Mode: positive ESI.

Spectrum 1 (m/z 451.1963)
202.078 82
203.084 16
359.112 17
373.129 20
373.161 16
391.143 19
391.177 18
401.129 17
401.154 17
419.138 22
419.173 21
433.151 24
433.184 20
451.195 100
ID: Ion formula probably C23H31O9+. Another ion of the same compound would help confirm this. RT 357 s.

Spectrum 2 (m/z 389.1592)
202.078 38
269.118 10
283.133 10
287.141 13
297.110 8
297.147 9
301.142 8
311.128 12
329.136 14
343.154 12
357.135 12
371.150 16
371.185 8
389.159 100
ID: Ion C21H25O7+, likely [M+H]+ of C21H24O7; structure open. RT 358 s.

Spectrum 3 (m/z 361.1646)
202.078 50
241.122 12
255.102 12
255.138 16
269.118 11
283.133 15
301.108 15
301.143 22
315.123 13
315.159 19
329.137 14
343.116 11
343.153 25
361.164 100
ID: Ion C20H25O6+, likely [M+H]+ of C20H24O6; structure open. RT 358 s.

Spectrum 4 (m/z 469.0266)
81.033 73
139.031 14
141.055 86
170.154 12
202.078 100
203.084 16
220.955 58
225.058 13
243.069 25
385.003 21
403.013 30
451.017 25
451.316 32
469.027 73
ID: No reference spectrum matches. No confident formula. Losses from the precursor: H2O to 451.017. Low-mass fragments fit 170.154 C10H20NO+, 141.055 C7H9O3+, 81.033 C5H5O+. RT 360 s.

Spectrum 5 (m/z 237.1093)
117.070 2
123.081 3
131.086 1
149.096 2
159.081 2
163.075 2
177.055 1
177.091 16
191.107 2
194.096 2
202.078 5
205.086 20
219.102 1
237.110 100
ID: Composition C11H18NaO4+; not identified further. Another ion of the same compound would help confirm this. RT 360 s.

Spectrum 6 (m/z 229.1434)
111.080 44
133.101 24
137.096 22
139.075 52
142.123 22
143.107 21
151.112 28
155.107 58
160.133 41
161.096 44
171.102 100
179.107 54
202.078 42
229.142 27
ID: Ion C12H21O4+, likely [M+H]+ of C12H20O4; structure open. RT 361 s.

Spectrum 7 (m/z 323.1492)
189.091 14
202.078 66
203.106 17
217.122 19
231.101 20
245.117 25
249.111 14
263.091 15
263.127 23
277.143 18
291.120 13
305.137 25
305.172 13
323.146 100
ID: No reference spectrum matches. No confident formula. Losses from the precursor: CH2O2 to 277.143. RT 362 s.

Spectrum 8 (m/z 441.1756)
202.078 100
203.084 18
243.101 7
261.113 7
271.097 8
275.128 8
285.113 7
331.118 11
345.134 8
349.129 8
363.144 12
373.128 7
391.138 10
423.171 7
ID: Ion formula probably C21H29O10+. RT 364 s.

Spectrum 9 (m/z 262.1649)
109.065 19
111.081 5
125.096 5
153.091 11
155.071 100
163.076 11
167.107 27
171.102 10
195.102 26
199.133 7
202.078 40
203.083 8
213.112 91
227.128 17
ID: Ion C12H24NO5+, likely [M+NH4]+ of C12H20O5; structure open. RT 365 s.

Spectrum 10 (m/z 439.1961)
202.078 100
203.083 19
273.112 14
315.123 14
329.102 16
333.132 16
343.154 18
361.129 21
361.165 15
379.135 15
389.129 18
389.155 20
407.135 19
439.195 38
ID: Ion formula probably C22H31O9+. Another ion of the same compound would help confirm this. RT 369 s.

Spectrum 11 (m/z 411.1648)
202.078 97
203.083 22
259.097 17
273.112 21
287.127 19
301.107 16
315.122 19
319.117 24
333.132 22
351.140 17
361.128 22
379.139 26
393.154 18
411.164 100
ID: Ion C20H27O9+, likely [M+H]+ of C20H26O9; structure open. RT 370 s.

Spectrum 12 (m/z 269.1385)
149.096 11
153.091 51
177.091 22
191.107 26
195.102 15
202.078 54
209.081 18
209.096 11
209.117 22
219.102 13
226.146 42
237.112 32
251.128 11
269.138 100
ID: Ion C14H21O5+, likely [M+H]+ of C14H20O5; structure open. RT 371 s.

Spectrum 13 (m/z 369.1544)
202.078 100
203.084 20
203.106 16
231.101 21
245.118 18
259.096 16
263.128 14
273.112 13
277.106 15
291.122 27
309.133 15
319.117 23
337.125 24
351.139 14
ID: Ion C18H25O8+, likely [M+H]+ of C18H24O8; structure open. RT 372 s.

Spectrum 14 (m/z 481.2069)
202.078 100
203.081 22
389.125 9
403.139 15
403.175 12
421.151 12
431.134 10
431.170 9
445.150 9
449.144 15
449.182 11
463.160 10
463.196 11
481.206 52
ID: Ion formula probably C24H33O10+. Another ion of the same compound would help confirm this. RT 372 s.

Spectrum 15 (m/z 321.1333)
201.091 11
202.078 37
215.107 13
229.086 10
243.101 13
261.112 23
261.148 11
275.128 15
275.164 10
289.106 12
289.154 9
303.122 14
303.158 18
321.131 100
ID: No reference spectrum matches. No confident formula. Losses from the precursor: H2O to 303.122, CH2O2 to 275.128, C2H4O2 to 261.112. RT 374 s.

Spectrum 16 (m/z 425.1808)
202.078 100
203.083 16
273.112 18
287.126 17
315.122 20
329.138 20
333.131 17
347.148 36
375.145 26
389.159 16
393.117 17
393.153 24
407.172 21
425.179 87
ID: Ion C21H29O9+, likely [M+H]+ of C21H28O9; structure open. RT 374 s.

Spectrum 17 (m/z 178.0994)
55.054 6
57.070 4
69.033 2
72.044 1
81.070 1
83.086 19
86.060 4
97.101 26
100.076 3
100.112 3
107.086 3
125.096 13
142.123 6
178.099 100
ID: Ion C8H17ClNO+, likely [M+H]+ of C8H16ClNO; structure open. RT 375 s.
Ranked candidates for C8H16ClNO [M+H]+: 8-chlorooctanamide, NC(=O)CCCCCCCCl, p=0.18; 3-chlorooctanamide, CCCCCC(Cl)CC(N)=O, p=0.06; something else, p=0.76

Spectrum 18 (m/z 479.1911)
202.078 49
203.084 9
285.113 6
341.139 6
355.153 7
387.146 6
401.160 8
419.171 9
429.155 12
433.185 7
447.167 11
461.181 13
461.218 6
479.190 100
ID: Ion formula probably C24H31O10+. RT 375 s.

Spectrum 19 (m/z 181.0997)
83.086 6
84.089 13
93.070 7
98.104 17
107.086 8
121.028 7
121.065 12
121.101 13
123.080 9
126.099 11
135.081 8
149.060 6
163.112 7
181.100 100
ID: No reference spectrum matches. No confident formula. Low-mass fragments fit 107.086 C8H11+, 93.070 C7H9+. RT 376 s.

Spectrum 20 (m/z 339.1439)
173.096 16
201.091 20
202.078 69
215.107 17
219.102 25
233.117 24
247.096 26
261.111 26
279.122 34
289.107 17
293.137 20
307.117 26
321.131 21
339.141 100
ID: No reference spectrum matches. No confident formula. Losses from the precursor: CH4O to 307.117, CH2O2 to 293.137, C2H4O2 to 279.122. RT 377 s.

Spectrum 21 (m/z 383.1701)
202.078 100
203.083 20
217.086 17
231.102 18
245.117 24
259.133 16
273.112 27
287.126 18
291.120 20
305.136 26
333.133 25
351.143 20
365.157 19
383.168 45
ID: Ion C19H27O8+, likely [M+H]+ of C19H26O8; structure open. RT 378 s.

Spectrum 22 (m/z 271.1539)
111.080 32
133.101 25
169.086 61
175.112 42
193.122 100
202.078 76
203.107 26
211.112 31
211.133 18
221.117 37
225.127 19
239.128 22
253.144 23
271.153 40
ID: Ion C14H23O5+, likely [M+H]+ of C14H22O5; structure open. RT 379 s.

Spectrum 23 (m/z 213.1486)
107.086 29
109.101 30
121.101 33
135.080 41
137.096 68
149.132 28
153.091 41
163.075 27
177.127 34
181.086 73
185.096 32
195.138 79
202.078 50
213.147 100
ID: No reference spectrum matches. No confident formula. Losses from the precursor: H2O to 195.138, 2 H2O to 177.127, CH2O2 + H2O to 149.132. Low-mass fragments fit 153.091 C9H13O2+, 137.096 C9H13O+, 121.101 C9H13+. RT 380 s.

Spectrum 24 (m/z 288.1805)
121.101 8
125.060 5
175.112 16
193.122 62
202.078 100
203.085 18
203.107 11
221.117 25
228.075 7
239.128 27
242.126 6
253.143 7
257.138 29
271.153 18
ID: Ion C14H26NO5+, likely [M+NH4]+ of C14H22O5; structure open. RT 380 s.

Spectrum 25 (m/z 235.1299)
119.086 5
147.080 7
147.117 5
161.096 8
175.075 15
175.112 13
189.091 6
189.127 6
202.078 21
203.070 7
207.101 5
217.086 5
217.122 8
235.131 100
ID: Composition C12H20NaO3+; not identified further. Another ion of the same compound would help confirm this. RT 380 s.

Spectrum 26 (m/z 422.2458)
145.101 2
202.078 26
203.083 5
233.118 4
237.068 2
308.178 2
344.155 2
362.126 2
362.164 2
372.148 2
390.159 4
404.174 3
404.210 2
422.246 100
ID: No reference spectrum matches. Candidate ion formulas, none certain: C23H37NO4P+ (56% of fragment height). Low-mass fragments fit 145.101 C11H13+. RT 381 s.

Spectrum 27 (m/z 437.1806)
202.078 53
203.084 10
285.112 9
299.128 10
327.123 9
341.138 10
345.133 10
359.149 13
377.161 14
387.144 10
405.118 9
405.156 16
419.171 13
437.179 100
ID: Ion C22H29O9+, likely [M+H]+ of C22H28O9; structure open. RT 381 s.

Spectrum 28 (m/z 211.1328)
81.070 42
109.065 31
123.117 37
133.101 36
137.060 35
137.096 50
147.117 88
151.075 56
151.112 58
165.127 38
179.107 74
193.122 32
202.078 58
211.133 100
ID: Ion C12H19O3+, likely [M+H]+ of C12H18O3; structure open. RT 383 s.
Ranked candidates for C12H18O3 [M+H]+: Jasmonic acid, CCC=CCC1C(=O)CCC1CC(=O)O, p=0.14; something else, p=0.86

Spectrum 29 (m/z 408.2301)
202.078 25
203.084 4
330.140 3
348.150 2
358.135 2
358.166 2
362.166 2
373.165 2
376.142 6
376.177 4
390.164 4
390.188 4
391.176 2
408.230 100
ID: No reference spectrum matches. No confident formula. RT 384 s.

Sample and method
Listed for the study as a whole: Synechococcus, environmental samples
Mass spectrometer: Orbitrap Exploris 480
Study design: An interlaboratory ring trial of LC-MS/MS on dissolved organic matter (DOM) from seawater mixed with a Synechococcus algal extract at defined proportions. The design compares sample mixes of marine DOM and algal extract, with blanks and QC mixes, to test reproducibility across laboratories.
This injection: method: Pos mode, MS2, Orbitrap Exploris 480, C18; material: DOM extract with medium algal extract (15 ug)
Project: DOM Interlab Ring Trial LCMS - Lab 26
Keywords: LCMS, DOM, Algal, Interlab
